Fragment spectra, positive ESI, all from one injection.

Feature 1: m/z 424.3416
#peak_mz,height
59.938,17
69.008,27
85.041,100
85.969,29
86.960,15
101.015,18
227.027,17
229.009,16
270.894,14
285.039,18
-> Tentative composition C25H46NO4+. A better scan would help confirm this. Much of the strong signal is not assigned to this ion. Retention 14.5 min.

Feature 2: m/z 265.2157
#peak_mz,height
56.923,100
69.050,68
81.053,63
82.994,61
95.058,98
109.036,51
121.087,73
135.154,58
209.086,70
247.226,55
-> Not annotated. Retention 14.5 min.

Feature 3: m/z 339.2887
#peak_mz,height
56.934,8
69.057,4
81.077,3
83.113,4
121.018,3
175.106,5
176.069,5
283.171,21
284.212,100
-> Tentative composition C21H39O3+. A better scan would help confirm this. Much of the strong signal is not assigned to this ion. Retention 14.5 min.

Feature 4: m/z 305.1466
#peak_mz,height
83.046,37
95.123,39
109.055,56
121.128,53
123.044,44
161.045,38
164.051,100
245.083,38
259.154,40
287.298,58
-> Tentative composition C14H22N2NaO4+. This ion alone may not settle the call. Retention 14.5 min.

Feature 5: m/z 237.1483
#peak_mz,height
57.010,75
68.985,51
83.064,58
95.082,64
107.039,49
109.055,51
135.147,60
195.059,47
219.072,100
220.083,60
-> Tentative composition C14H21O3+. Retention 14.5 min.

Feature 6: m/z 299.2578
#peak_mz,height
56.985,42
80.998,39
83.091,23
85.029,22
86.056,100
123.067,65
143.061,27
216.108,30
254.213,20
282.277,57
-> Tentative composition C18H35O3+. A better scan would help confirm this. Much of the strong signal is not assigned to this ion. Retention 14.5 min.

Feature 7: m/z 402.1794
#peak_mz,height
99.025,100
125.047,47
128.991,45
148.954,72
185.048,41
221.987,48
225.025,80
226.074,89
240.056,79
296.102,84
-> Not annotated. Retention 14.5 min.

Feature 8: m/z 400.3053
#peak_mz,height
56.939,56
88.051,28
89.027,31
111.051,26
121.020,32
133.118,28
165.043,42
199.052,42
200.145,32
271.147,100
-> Tentative composition C22H42NO5+. A better scan would help confirm this. Much of the strong signal is not assigned to this ion. Retention 14.5 min.

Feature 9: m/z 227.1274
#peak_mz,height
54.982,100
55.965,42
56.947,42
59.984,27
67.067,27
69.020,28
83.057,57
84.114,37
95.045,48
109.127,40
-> Tentative composition C12H19O4+. A better scan would help confirm this. Much of the strong signal is not assigned to this ion. Retention 14.5 min.

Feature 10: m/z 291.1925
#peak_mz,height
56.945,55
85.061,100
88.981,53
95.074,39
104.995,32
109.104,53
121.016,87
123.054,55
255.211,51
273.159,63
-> Tentative composition C16H28NaO3+. This ion alone may not settle the call. Much of the strong signal is not assigned to this ion. Retention 14.5 min.

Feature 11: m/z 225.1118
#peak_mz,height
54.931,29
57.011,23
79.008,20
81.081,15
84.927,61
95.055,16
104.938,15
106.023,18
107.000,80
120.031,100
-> Composition C12H17O4+; not identified further. A better scan would help confirm this. Much of the strong signal is not assigned to this ion. Retention 14.5 min.

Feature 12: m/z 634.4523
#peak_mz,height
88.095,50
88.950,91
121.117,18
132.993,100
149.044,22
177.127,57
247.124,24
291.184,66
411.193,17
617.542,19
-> Composition C33H64NO10+; not identified further. A better scan would help confirm this. Much of the strong signal is not assigned to this ion. Retention 14.5 min.

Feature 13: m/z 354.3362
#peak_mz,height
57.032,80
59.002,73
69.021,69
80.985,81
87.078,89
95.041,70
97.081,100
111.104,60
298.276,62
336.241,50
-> Tentative composition C22H44NO2+. A better scan would help confirm this. Retention 14.5 min.

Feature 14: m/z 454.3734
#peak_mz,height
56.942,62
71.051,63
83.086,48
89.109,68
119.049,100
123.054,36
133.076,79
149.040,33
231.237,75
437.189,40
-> Tentative composition C23H52NO7+. A better scan would help confirm this. Much of the strong signal is not assigned to this ion. Retention 14.5 min.

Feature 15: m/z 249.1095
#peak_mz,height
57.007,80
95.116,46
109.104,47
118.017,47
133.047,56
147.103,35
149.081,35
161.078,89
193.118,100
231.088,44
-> Tentative composition C12H18NaO4+. This ion alone may not settle the call. Retention 14.5 min.

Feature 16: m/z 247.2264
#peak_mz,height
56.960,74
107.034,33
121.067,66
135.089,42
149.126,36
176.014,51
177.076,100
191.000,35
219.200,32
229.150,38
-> Unknown. Retention 14.5 min.

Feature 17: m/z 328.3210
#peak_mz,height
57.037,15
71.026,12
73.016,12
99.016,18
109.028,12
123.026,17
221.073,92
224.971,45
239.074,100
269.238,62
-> Tentative composition C20H42NO2+. Much of the strong signal is not assigned to this ion. Retention 14.6 min.

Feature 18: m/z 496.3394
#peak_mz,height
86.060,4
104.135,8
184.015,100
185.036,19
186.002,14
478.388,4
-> Tentative composition C24H51NO7P+. Confidence 0.65. Retention 14.6 min.
Peak assignments: 184.015 = C7H7NO3P+; 185.036 = C8H10O3P+

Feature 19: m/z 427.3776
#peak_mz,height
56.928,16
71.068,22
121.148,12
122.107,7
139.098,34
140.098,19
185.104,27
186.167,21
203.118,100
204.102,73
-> Tentative composition C26H51O4+. A better scan would help confirm this. Much of the strong signal is not assigned to this ion. Retention 14.7 min.

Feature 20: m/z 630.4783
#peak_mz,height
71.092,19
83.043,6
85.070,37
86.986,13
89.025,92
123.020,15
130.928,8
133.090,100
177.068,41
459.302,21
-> Composition C31H68NO11+; not identified further. A better scan would help confirm this. Retention 14.7 min.

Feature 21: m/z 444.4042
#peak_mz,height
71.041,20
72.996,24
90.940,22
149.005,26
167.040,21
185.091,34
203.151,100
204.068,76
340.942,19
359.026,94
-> Tentative composition C26H54NO4+. A better scan would help confirm this. Much of the strong signal is not assigned to this ion. Retention 14.7 min.

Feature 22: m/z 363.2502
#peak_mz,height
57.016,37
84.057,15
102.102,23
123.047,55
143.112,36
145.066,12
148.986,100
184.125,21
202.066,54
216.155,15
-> Tentative composition C20H36NaO4+. This ion alone may not settle the call. Much of the strong signal is not assigned to this ion. Retention 14.7 min.

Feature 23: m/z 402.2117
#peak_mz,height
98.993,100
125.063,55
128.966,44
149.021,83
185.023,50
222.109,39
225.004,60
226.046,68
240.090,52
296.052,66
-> Tentative composition C19H32NO8+. A better scan would help confirm this. Much of the strong signal is not assigned to this ion. Retention 14.7 min.

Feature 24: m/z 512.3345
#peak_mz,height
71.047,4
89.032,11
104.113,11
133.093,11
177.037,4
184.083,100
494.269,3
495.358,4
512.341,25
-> Composition C24H51NO8P+; not identified further. A better scan would help confirm this. Retention 14.7 min.

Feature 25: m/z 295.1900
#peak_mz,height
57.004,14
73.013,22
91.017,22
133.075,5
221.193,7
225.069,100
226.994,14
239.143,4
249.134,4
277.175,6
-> Likely siloxane background ion. A better scan would help confirm this. Confidence 0.93. Retention 14.7 min.

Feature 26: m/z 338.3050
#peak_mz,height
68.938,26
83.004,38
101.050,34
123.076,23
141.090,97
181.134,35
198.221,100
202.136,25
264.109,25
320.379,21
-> Tentative composition C21H40NO2+. Retention 14.7 min.

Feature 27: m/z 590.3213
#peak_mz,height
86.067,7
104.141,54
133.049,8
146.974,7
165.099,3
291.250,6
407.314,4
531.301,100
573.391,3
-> Tentative composition C30H50NNaO7P+. A better scan would help confirm this. Much of the strong signal is not assigned to this ion. Retention 14.8 min.

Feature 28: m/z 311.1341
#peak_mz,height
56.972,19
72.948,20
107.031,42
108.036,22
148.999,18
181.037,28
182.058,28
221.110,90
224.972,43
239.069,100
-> Likely siloxane background ion. A better scan would help confirm this. Confidence 0.93. Retention 14.8 min.

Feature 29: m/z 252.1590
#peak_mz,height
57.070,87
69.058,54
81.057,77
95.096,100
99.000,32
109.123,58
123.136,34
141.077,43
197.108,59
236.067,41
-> Unknown. Retention 14.8 min.

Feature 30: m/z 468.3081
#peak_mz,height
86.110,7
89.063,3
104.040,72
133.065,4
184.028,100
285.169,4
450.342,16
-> Tentative composition C22H47NO7P+. A better scan would help confirm this. Confidence 0.87. Retention 14.8 min.
Peak assignments: 133.065 = C9H9O+; 184.028 = C8H9O3P+•

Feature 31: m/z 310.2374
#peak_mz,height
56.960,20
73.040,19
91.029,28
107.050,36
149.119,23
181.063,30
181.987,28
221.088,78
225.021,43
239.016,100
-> Tentative composition C18H32NO3+. Much of the strong signal is not assigned to this ion. Retention 14.8 min.

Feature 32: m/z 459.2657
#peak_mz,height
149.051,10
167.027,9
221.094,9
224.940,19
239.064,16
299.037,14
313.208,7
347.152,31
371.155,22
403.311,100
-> Likely siloxane background ion. A better scan would help confirm this. Confidence 0.93. Retention 14.8 min.

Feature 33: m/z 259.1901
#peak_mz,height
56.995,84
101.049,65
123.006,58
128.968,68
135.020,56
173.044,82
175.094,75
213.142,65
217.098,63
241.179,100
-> Tentative composition C14H27O4+. Retention 14.8 min.

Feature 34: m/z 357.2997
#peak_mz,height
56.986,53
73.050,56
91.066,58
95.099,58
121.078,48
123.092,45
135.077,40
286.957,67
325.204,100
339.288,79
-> Tentative composition C21H41O4+. Much of the strong signal is not assigned to this ion. Retention 14.8 min.

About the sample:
Organism: Homo sapiens
Mass spectrometer: Orbitrap Eclipse
Preparation in this study: NIST SRM 1950 plasma lipid extract, capillary nanoLC, nanoelectrospray, Orbitrap Eclipse; data-dependent MS/MS acquired in Orbitrap or linear ion trap.
Sample: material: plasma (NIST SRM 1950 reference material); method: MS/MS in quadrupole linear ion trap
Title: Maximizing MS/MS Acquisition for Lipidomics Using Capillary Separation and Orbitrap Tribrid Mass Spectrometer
Tags: lipidomics, nanoLC, tribrid instrument
Repository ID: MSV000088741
